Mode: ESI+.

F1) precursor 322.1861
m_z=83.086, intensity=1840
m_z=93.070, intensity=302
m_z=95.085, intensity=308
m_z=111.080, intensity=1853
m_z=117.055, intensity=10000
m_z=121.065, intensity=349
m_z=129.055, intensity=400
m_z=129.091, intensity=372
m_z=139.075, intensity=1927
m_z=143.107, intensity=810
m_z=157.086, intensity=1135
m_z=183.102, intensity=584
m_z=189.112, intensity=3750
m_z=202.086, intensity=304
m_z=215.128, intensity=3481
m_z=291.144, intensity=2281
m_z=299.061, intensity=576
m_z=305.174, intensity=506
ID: Tentative composition C14H28NO7+. (p = 0.59). tR 8.2 min.
Peaks: m/z 291.144 C13H23O7+; m/z 215.128 C11H19O4+; m/z 189.112 C9H17O4+; m/z 157.086 C8H13O3+; m/z 143.107 C8H15O2+; m/z 139.075 C8H11O2+; m/z 129.055 C6H9O3+; m/z 117.055 C5H9O3+; m/z 111.080 C7H11O+; m/z 83.086 C6H11+

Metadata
Source given for the study: environmental samples
Acquired on: Q Exactive
Setting: coral reef, Moorea
Extract: solid-phase extraction (PPL)
Material: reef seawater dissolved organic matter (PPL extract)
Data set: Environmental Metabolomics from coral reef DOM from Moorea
